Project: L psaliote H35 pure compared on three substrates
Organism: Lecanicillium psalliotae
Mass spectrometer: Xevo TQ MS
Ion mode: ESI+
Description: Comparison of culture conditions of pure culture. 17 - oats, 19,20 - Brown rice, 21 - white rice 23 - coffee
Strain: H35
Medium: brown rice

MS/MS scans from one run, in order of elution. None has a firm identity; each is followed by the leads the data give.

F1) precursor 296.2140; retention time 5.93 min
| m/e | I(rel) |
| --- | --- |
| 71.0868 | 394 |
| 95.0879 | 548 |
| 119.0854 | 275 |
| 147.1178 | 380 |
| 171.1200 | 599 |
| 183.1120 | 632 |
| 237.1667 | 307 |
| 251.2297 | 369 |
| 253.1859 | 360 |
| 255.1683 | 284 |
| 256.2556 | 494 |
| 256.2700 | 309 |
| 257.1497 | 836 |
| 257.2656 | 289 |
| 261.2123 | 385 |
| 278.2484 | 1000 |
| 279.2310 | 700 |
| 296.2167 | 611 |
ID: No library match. No confident formula. Fragments with one fitting formula: 147.1178 C11H15+, 119.0854 C9H11+.

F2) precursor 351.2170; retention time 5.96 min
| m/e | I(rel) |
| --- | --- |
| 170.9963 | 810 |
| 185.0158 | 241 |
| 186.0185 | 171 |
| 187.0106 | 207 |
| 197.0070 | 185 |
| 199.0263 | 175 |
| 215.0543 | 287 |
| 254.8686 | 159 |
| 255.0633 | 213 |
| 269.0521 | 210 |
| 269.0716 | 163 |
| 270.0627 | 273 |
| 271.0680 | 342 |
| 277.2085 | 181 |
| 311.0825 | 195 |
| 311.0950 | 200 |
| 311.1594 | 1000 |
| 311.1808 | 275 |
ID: Ion formula probably C20H31O5+.

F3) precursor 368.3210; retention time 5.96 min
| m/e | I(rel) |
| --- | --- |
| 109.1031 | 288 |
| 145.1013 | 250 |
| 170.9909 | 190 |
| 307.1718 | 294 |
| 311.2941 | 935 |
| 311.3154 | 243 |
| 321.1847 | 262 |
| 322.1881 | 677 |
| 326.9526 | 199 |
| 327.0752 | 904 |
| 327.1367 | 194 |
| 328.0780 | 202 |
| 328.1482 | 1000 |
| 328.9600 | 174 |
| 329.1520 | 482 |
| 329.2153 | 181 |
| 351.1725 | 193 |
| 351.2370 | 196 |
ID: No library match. No confident formula. Fragments with one fitting formula: 145.1013 C11H13+.

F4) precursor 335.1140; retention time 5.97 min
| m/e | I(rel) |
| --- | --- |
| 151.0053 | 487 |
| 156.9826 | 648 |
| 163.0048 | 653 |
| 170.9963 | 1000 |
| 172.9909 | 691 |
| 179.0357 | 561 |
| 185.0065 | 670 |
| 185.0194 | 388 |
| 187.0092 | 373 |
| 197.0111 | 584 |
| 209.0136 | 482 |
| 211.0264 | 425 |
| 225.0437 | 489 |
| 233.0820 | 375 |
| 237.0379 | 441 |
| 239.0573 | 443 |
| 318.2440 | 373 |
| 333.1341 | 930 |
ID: Reads as metal adduct ion. Confidence 0.55.

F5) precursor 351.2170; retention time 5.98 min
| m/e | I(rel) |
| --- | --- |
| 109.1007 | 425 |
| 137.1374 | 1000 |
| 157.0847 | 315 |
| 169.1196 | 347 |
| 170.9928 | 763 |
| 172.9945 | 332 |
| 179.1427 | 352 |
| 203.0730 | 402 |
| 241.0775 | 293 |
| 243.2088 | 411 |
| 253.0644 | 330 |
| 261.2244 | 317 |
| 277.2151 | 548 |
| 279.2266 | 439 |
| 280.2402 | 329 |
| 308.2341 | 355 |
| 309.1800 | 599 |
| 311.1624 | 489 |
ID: Ion formula probably C20H31O5+.

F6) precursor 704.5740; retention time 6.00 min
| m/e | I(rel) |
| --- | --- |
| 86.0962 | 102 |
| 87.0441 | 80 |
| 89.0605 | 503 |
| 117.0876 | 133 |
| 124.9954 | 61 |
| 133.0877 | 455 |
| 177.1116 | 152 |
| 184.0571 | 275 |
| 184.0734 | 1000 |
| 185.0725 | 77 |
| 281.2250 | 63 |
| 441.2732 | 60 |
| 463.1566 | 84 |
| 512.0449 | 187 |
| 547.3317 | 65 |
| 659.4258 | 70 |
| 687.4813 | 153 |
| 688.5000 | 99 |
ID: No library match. No confident formula. Fragments with one fitting formula: 89.0605 C4H9O2+, 87.0441 C4H7O2+, 86.0962 C5H12N+. Often a marker: 89.0605 (polyethylene glycol unit); isomers are possible.

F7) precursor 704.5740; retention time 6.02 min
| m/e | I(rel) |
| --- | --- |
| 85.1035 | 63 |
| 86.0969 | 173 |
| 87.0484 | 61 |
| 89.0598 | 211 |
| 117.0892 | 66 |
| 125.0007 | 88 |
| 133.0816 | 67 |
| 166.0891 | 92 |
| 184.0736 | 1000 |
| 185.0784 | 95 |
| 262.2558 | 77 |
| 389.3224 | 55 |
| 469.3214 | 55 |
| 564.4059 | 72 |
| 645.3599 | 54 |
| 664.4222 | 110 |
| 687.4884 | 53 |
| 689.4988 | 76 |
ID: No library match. No confident formula. Fragments with one fitting formula: 89.0598 C4H9O2+, 86.0969 C5H12N+. Often a marker: 89.0598 (polyethylene glycol unit); isomers are possible.

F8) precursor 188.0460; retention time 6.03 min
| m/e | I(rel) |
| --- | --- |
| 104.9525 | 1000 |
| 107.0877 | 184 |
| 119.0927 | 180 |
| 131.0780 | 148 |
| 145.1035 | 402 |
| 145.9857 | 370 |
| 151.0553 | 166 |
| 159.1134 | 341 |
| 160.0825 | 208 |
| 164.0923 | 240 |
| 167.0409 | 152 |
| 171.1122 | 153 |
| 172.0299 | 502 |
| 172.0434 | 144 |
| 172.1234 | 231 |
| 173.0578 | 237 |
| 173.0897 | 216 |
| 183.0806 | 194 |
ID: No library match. No confident formula.

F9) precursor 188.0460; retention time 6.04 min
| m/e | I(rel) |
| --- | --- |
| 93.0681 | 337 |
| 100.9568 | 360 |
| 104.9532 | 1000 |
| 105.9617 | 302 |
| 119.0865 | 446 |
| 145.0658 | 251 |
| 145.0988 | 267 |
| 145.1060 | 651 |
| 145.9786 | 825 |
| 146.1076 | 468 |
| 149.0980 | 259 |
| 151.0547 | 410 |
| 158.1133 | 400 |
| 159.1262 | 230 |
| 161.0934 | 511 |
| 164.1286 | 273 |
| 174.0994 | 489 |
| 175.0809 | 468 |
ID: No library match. No confident formula.

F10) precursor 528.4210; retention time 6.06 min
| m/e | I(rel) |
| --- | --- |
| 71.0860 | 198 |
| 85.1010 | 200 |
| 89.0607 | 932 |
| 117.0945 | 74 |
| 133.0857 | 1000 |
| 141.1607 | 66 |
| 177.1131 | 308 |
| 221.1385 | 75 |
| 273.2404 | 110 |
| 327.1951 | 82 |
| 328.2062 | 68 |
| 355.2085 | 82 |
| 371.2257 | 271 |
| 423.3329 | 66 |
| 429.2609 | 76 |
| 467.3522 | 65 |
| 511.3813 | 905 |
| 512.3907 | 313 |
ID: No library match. No confident formula. Fragments with one fitting formula: 85.1010 C6H13+, 71.0860 C5H11+.

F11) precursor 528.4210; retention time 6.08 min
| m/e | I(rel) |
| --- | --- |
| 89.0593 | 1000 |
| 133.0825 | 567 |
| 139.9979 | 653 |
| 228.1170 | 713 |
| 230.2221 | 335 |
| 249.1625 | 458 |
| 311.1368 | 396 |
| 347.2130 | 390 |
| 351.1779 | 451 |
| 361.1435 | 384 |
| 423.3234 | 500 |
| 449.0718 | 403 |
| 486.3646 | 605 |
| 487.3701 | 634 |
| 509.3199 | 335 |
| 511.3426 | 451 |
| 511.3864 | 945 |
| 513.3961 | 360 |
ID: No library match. No confident formula. Fragments with one fitting formula: 89.0593 C4H9O2+. Often a marker: 89.0593 (polyethylene glycol unit); isomers are possible.

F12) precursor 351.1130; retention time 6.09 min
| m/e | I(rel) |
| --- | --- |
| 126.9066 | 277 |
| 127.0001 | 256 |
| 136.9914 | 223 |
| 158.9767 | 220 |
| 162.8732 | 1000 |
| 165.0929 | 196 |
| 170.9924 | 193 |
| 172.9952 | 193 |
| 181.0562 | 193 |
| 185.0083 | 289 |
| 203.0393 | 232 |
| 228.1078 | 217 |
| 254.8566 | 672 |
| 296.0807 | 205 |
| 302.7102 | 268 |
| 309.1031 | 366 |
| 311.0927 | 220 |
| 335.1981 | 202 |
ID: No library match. No confident formula. Losses from the precursor: C2H2O to 309.1031.

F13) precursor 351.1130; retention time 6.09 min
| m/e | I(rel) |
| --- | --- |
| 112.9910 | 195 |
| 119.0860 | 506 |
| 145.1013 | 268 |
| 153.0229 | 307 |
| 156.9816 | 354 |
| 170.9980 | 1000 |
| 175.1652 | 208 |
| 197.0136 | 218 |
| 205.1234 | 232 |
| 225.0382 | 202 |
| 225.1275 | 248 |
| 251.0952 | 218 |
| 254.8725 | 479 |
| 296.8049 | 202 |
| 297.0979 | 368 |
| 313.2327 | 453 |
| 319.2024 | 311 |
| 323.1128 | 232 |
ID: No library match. No confident formula. Fragments with one fitting formula: 145.1013 C11H13+, 119.0860 C9H11+.

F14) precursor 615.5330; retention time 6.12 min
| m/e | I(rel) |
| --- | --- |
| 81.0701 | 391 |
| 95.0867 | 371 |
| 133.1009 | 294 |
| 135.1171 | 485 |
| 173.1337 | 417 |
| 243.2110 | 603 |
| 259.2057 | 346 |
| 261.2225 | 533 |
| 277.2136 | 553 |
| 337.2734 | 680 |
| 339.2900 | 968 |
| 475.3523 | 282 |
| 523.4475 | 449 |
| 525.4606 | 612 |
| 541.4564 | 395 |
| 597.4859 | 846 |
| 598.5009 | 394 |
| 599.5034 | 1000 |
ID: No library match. No confident formula. Fragments with one fitting formula: 135.1171 C10H15+, 133.1009 C10H13+, 81.0701 C6H9+.

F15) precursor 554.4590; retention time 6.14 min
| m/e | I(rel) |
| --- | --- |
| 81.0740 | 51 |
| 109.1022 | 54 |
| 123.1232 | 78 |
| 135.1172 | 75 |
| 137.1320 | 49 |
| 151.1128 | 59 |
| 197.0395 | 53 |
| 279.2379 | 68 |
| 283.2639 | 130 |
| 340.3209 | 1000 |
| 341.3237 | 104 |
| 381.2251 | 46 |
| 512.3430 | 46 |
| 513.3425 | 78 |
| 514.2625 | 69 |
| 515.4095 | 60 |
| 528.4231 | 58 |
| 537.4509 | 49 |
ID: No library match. Candidate ion formulas, none certain: C36H60NO3+ (score 0.40, explains 41%). Fragments with one fitting formula: 151.1128 C10H15O+, 135.1172 C10H15+, 109.1022 C8H13+.
